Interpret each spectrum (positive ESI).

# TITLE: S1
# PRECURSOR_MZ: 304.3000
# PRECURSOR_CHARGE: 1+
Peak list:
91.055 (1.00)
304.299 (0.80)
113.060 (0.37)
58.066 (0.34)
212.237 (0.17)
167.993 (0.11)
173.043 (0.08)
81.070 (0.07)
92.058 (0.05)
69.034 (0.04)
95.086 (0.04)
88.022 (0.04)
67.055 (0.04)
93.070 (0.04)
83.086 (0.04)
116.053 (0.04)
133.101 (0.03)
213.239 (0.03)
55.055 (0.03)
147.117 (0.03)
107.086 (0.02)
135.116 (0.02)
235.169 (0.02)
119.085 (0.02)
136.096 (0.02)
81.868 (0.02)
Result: Main product ions: 91.055 C7H7+, 58.066 C3H8N+. [M]+ of C21H38N; a weak lead is Benzododecinium, CCCCCCCCCCCC[N+](C)(C)Cc1ccccc1 or something close to it. Likely class: Benzene and substituted derivatives. Confidence 0.65. Elutes at 313 s.
Chance of each structure for C21H38N [M]+: Benzododecinium, CCCCCCCCCCCC[N+](C)(C)Cc1ccccc1 (0.65); something else (0.35)

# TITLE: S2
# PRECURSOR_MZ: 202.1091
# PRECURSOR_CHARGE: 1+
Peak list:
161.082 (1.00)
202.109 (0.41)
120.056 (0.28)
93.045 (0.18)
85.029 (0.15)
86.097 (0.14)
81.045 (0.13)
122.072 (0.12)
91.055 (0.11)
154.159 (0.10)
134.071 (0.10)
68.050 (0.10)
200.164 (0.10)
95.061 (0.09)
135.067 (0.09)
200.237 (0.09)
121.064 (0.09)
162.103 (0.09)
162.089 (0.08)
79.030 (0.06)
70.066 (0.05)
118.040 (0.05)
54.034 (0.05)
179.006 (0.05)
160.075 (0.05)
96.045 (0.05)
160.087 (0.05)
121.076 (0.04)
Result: Ion formula C10H12N5+; adduct and structure open. This scan alone may not settle the call. Confidence 0.94. Elutes at 315 s.

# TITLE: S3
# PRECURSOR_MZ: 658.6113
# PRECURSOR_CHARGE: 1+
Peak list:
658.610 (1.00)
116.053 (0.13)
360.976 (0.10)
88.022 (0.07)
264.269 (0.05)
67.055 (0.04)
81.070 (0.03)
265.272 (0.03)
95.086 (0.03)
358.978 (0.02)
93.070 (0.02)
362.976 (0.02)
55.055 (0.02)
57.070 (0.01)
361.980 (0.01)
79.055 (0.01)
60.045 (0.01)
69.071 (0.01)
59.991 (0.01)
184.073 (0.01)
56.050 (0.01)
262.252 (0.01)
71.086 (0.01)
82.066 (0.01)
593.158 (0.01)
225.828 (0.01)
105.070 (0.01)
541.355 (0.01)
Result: Main product ions: 264.269 C18H34N+, 67.055 C5H7+. Ion formula probably C41H81NNaO3+. Elutes at 315 s.

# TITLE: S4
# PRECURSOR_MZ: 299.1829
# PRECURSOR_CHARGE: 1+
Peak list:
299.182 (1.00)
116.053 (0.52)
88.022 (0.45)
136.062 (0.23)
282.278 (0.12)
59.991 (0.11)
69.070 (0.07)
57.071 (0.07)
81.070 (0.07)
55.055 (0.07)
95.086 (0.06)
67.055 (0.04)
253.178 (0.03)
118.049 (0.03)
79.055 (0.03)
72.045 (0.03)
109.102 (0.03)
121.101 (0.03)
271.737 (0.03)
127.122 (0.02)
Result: Fragments with one fitting formula: 95.086 C7H11+, 81.070 C6H9+, 79.055 C6H7+, 72.045 C3H6NO+, 69.070 C5H9+, 67.055 C5H7+, 57.071 C4H9+, 55.055 C4H7+. Elutes at 318 s.

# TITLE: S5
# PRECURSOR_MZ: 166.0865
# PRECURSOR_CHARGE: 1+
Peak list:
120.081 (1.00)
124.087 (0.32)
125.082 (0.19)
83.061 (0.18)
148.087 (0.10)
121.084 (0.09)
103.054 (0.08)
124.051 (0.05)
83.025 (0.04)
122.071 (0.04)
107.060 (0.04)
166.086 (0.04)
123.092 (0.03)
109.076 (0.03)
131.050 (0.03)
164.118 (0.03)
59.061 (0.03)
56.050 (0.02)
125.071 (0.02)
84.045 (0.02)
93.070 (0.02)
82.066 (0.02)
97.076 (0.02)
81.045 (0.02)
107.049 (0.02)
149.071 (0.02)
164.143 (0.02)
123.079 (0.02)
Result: Assigned ions: 120.081 C8H10N+, 103.054 C8H7+. [M+H]+ of C9H11NO2, probably Phenylalanine, NC(Cc1ccccc1)C(=O)O. Likely class: Carboxylic acids and derivatives. Confidence 0.88. Elutes at 318 s.
Chance of each structure for C9H11NO2 [M+H]+: Phenylalanine, NC(Cc1ccccc1)C(=O)O (0.88); something else (0.12)

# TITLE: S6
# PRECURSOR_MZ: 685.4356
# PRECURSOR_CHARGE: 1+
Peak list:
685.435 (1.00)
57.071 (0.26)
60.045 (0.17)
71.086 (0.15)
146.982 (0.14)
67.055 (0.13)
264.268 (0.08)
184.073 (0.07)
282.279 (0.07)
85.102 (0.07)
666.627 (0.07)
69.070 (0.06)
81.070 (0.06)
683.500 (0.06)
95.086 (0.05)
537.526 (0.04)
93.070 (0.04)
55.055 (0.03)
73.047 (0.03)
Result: [M+Na]+ of C42H63O4P; best candidate, uncertain: Tris(2,4-di-tert-butylphenyl)phosphate, CC(C)(C)c1ccc(OP(=O)(Oc2ccc(C(C)(C)C)cc2C(C)(C)C)Oc2ccc(C(C)(C)C)cc2C(C)(C)C)c(C(C)(C)C)c1. This ion alone may not settle the call. Confidence 0.52. Elutes at 320 s.

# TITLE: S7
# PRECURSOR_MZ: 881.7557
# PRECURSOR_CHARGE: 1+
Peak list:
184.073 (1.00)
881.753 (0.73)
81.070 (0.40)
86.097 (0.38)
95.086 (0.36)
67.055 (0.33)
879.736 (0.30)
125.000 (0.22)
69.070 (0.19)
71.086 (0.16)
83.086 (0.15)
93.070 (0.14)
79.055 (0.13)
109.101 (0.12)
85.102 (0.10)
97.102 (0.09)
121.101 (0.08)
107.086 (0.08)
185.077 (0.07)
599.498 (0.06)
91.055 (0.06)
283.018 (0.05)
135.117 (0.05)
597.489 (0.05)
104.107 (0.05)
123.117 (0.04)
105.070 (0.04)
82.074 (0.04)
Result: Fragments with one fitting formula: 95.086 C7H11+, 93.070 C7H9+, 86.097 C5H12N+, 83.086 C6H11+, 81.070 C6H9+, 71.086 C5H11+, 69.070 C5H9+, 67.055 C5H7+. Elutes at 321 s.

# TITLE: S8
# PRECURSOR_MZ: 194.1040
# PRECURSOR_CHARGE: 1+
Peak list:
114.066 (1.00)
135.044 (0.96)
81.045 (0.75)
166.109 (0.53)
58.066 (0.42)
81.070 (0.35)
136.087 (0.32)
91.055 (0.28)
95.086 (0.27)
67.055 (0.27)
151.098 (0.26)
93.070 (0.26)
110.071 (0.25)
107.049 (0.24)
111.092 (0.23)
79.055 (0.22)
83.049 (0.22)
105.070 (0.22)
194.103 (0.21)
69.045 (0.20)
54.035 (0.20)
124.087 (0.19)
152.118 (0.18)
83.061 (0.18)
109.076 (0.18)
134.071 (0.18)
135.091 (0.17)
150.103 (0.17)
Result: Ion formula probably C8H12N5O+. The call may need more than this one scan. Confidence 0.81. Elutes at 322 s.

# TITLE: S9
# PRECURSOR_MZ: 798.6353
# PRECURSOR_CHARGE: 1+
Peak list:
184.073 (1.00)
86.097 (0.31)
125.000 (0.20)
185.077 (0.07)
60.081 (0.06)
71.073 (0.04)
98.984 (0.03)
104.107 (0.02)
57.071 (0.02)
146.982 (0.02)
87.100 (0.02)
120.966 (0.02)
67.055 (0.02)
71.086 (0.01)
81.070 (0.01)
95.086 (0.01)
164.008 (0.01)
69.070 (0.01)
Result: Probably PC O-38:3, C46H88NO7P, as [M+H]+. This scan alone may not settle the call. Confidence 0.77. Elutes at 323 s.

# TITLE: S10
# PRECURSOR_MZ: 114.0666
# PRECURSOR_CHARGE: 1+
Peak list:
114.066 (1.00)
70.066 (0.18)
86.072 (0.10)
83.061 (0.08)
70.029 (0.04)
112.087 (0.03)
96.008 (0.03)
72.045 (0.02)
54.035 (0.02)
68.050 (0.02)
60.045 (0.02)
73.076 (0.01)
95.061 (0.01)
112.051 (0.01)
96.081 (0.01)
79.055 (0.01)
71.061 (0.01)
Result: Main product ions: 86.072 C3H8N3+, 72.045 C3H6NO+, 70.029 C3H4NO+, 54.035 C3H4N+. Ion formula C4H8N3O+; adduct and structure open. Elutes at 323 s.

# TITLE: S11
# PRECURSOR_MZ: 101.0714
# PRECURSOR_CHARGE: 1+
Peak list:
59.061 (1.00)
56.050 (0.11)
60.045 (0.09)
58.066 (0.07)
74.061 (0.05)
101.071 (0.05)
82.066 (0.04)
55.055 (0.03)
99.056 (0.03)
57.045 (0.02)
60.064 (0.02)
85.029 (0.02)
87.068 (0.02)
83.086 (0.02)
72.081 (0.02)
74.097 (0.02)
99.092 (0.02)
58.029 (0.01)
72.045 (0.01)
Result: Fragments: 74.061 C3H8NO+, 60.045 C2H6NO+, 59.061 C2H7N2+, 58.066 C3H8N+, 56.050 C3H6N+. Likely formula C4H8N2O ([M+H]+, ion C4H9N2O+). Confidence 0.81. Elutes at 325 s.

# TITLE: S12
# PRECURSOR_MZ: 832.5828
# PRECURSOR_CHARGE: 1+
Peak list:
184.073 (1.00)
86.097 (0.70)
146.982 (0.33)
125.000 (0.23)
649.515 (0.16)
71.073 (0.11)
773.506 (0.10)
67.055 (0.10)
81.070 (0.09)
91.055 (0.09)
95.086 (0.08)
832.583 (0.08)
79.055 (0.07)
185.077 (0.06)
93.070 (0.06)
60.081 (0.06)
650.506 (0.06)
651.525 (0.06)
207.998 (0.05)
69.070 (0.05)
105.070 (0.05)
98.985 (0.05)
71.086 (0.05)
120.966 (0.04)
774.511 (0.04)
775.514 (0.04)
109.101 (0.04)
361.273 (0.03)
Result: Fragment formulas: 146.982 C2H5NaO4P+, 86.097 C5H12N+, 67.055 C5H7+. Ion formula probably C46H84NNaO8P+. Likely class: Glycerophospholipids. Confidence 0.57. Elutes at 326 s.

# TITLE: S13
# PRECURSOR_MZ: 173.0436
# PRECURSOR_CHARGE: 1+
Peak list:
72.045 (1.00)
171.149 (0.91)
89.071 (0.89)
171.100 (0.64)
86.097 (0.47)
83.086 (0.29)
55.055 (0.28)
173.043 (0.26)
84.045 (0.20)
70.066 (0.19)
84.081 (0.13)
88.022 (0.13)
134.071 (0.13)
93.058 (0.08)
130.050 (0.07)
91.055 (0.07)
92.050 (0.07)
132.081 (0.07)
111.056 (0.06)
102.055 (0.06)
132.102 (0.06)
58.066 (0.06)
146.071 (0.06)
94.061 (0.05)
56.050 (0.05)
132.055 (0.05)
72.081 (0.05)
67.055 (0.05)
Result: Ion formula probably C6H6N4NaO+. This ion alone may not settle the call. Some main peaks are unassigned, so the spectrum may be mixed. Elutes at 326 s.

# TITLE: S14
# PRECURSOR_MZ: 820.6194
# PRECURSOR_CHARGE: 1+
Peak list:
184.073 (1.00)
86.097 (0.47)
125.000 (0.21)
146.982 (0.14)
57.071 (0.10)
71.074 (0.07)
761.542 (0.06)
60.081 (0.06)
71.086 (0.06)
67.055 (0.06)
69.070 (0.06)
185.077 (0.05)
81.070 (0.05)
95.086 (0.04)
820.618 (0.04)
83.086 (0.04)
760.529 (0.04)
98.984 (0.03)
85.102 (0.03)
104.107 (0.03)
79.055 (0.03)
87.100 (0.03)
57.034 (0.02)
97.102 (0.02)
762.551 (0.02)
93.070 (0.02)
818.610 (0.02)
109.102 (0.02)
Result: Peaks explained: 184.073 C5H15NO4P+, 125.000 C2H6O4P+, 86.097 C5H12N+, 71.086 C5H11+, 60.081 C3H10N+, 57.071 C4H9+. Probably PC O-40:6, C48H86NO7P, as [M+H]+. Confidence 0.76. Elutes at 327 s.

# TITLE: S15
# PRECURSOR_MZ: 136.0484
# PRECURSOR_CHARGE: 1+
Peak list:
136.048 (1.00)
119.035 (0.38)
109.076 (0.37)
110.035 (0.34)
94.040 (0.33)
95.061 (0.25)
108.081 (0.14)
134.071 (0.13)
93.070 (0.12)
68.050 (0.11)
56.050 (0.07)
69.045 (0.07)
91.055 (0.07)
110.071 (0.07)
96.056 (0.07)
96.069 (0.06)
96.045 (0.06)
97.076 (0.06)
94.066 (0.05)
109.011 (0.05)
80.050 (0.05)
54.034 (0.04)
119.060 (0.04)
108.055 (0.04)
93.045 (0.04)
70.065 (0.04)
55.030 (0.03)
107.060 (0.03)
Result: Fragments with one fitting formula: 108.055 C5H6N3+, 96.056 C4H6N3+, 94.040 C4H4N3+, 69.045 C3H5N2+, 68.050 C4H6N+, 56.050 C3H6N+, 55.030 C2H3N2+, 54.034 C3H4N+. Elutes at 328 s.

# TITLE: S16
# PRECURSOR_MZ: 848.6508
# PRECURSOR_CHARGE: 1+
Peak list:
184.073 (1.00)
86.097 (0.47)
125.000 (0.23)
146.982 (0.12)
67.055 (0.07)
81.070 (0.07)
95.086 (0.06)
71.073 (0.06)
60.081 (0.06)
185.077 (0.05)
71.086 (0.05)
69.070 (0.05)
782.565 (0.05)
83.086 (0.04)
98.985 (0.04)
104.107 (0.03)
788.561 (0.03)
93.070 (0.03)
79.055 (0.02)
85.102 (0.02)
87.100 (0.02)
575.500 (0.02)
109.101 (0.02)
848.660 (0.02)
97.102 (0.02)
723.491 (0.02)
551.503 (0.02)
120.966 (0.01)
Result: Fragment formulas: 184.073 C5H15NO4P+, 86.097 C5H12N+. Likely formula C50H90NO7P ([M+H]+, ion C50H91NO7P+). Confidence 0.85. Elutes at 329 s.

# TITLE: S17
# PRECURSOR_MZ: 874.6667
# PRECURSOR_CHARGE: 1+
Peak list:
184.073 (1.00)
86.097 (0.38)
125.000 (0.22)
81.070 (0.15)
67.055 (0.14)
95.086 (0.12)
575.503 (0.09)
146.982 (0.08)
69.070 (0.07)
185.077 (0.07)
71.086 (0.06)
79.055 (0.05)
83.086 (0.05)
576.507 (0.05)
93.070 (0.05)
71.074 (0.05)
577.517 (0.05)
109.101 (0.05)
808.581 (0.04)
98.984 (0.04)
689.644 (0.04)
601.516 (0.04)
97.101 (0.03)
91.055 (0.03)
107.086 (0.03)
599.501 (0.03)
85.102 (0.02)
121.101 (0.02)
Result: Fragments with one fitting formula: 95.086 C7H11+, 86.097 C5H12N+, 83.086 C6H11+, 81.070 C6H9+, 79.055 C6H7+, 71.086 C5H11+, 69.070 C5H9+, 67.055 C5H7+. Elutes at 329 s.

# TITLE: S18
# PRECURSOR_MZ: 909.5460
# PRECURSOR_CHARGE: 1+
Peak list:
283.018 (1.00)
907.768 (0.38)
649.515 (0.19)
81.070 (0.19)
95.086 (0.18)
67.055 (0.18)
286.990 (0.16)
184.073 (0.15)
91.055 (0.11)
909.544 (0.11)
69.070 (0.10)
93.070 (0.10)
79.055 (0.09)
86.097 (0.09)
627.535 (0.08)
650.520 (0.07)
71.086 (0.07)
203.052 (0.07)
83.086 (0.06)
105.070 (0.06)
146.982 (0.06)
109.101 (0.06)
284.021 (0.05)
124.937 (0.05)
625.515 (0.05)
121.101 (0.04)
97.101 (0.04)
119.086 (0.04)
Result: Assigned ions: 283.018 C6H13NaO9P+, 95.086 C7H11+, 81.070 C6H9+, 67.055 C5H7+. Likely formula C47H83O13P ([M+Na]+, ion C47H83NaO13P+). Likely class: Glycerophospholipids. Confidence 0.87. Elutes at 331 s.

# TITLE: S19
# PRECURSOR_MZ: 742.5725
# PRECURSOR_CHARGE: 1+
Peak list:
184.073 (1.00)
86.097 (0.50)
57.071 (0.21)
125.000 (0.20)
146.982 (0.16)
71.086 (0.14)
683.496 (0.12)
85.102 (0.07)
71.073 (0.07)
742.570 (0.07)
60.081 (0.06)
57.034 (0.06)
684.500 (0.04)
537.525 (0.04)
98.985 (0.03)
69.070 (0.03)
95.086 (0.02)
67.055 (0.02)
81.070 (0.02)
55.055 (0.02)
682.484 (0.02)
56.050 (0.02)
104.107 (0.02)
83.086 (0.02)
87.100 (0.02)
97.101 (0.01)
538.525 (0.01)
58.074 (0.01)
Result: Peaks explained: 146.982 C2H5NaO4P+, 86.097 C5H12N+, 57.071 C4H9+. Ion formula probably C40H82NNaO7P+. Confidence 0.53. Elutes at 331 s.

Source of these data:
Organism: Mus musculus
Instrument: Q Exactive Plus
Study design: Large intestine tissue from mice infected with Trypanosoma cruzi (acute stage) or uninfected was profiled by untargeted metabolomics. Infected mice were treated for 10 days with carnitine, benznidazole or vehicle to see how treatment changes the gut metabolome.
Time: 10 days of treatment
Material: large intestine tissue
Health: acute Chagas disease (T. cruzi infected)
Treatment: carnitine
Intestine segment position: C
Dataset: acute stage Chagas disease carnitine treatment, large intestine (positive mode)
